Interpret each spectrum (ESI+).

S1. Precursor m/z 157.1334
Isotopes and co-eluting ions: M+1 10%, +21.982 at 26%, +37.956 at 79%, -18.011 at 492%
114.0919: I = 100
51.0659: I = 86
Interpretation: Ion formula C8H17N2O+; adduct and structure open. This scan alone may not settle the call. Elutes at 7.3 min. Energy setting: 50.
Annotated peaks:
  114.0919 C6H12NO+ loss of C2H5N

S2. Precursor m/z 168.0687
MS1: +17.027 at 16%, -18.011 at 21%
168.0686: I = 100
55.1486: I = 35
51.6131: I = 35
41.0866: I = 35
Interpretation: Ion formula C5H14NO3S+; adduct and structure open. This scan alone may not settle the call. Elutes at 7.3 min. Energy setting: 50.

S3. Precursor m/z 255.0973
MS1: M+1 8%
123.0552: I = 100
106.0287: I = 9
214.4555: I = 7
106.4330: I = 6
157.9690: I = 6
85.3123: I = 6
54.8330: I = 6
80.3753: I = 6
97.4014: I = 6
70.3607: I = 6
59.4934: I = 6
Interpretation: Ion formula C11H15N2O5+; adduct and structure open. Elutes at 7.3 min. Energy setting: 50.
Annotated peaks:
  106.0287 C6H4NO+ loss of C5H11NO4
  123.0552 C6H7N2O+ loss of C5H8O4

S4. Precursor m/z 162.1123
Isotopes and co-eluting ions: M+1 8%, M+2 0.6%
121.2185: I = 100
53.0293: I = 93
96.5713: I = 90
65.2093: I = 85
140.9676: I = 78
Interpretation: Ion formula C7H16NO3+; adduct and structure open. Another ion of the same compound would help confirm this. Some main peaks are unassigned, so the spectrum may be mixed. Elutes at 7.3 min. Energy setting: 50.

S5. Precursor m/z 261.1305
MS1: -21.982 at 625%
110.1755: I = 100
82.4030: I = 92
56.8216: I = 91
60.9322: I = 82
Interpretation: Ion formula C10H22NaO6+; adduct and structure open. Another ion of the same compound would help confirm this. Some main peaks are unassigned, so the spectrum may be mixed. Elutes at 7.3 min. Energy setting: 50.

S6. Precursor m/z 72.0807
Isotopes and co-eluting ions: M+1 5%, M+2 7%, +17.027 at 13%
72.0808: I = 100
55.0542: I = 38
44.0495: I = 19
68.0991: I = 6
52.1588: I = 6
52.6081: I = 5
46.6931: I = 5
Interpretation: C4H10N+; most likely C4H9N as [M+H]+. No structure assigned. Elutes at 7.3 min. Energy setting: 50.
Annotated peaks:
  44.0495 C2H6N+ loss of C2H4
  55.0542 C4H7+ loss of NH3
  72.0808 C4H10N+ (precursor)
Possible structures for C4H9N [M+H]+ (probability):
  Pyrrolidine, C1CCNC1, p=0.18
  N-methylprop-1-en-2-amine, C=C(C)NC, p=0.04
  but-1-en-2-amine, C=C(N)CC, p=0.04
  something else, p=0.74

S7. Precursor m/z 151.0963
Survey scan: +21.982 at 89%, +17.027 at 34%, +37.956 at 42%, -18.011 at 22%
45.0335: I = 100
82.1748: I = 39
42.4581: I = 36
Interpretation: Ion formula C6H15O4+; adduct and structure open. This scan alone may not settle the call. Elutes at 7.3 min. Energy setting: 50.
Annotated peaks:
  45.0335 C2H5O+ loss of C4H10O3
Possible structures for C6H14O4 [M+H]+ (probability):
  Triethylene glycol, OCCOCCOCCO, p=0.23
  2,4-dimethoxybutane-1,3-diol, COCC(O)C(CO)OC, p=0.04
  something else, p=0.73

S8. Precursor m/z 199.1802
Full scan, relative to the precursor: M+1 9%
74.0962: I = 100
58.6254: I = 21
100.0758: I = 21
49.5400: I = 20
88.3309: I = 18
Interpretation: C11H23N2O+; most likely C11H22N2O as [M+H]+. No structure assigned. Class: Organic carbonic acids and derivatives. Elutes at 7.3 min. Energy setting: 50.
Annotated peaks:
  74.0962 C4H12N+ loss of C7H11NO
  100.0758 C5H10NO+ loss of C6H13N
Possible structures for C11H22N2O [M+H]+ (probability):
  3-cyclohexyl-1,1-diethylurea, CCN(CC)C(=O)NC1CCCCC1, p=0.21
  something else, p=0.79

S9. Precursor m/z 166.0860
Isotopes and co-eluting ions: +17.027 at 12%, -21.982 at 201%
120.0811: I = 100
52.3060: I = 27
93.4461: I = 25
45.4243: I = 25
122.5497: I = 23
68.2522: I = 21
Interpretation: Ion formula C9H12NO2+; adduct and structure open. This scan alone may not settle the call. Some main peaks are unassigned, so the spectrum may be mixed. Elutes at 7.3 min. Energy setting: 50.

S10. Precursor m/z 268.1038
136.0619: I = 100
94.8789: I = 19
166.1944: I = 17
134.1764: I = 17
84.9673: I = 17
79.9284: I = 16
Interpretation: C10H14N5O4+; most likely C10H13N5O4 as [M+H]+. No structure assigned. This scan alone may not settle the call. Elutes at 7.3 min. Energy setting: 50.
Annotated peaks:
  136.0619 C5H6N5+ loss of C5H8O4
Possible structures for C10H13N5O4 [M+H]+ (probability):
  Adenosine, Nc1ncnc2c1ncn2C1OC(CO)C(O)C1O, p=0.39
  2-(hydroxymethyl)-5-(2-imino-1H-purin-9-yl)oxolane-3,4-diol, N=c1nc2c(c[nH]1)ncn2C1OC(CO)C(O)C1O, p=0.06
  something else, p=0.55

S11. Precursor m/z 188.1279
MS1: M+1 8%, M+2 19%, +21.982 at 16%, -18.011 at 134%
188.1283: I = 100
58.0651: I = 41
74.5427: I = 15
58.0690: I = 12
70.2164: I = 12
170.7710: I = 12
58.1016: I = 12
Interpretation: Ion formula probably C9H18NO3+. Elutes at 7.3 min. Energy setting: 50.

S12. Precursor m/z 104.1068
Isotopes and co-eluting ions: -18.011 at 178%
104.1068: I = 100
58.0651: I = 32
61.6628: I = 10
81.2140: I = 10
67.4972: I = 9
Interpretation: Ion formula C5H14NO+; adduct and structure open. Class: Organonitrogen compounds. This scan alone may not settle the call. Elutes at 7.3 min. Energy setting: 50.
Annotated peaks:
  58.0651 C3H8N+ loss of C2H6O
  104.1068 C5H14NO+ (precursor)

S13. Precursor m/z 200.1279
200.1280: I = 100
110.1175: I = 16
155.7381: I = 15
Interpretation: Ion formula C10H18NO3+; adduct and structure open. This scan alone may not settle the call. The spectrum may be mixed. Elutes at 7.3 min. Energy setting: 50.

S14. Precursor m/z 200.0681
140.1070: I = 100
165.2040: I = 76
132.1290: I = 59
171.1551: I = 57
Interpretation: Ion formula probably C7H15KNO3+. Another ion of the same compound would help confirm this. The spectrum may be mixed. Elutes at 7.3 min. Energy setting: 50.

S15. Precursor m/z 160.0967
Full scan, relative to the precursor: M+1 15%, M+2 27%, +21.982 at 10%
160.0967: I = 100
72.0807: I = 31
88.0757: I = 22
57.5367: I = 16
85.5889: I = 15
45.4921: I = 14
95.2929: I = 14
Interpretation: Ion formula C7H14NO3+; adduct and structure open. Elutes at 7.3 min. Energy setting: 50.

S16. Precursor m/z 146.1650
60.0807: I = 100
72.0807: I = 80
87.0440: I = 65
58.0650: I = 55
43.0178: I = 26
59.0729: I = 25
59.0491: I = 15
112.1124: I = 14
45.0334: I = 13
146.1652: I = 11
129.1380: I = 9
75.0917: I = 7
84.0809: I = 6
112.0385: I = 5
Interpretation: [M+H]+ of C7H19N3, probably spermidine, NCCCCNCCCN. Class: Organonitrogen compounds. The spectrum may be mixed. Elutes at 7.3 min. Energy setting: 50.
Annotated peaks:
  58.0650 C3H8N+ loss of C4H12N2
  60.0807 C3H10N+ loss of C4H10N2
  72.0807 C4H10N+ (*CCCCN)
  75.0917 C3H11N2+ loss of C4H9N
  129.1380 C7H17N2+ loss of NH3
  146.1652 C7H20N3+ (precursor)
Possible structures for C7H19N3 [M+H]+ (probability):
  spermidine, NCCCCNCCCN, p=0.73
  something else, p=0.27

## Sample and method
Acquired on: Thermo Orbitrap Exploris 240
Run type: pooled QC
Sample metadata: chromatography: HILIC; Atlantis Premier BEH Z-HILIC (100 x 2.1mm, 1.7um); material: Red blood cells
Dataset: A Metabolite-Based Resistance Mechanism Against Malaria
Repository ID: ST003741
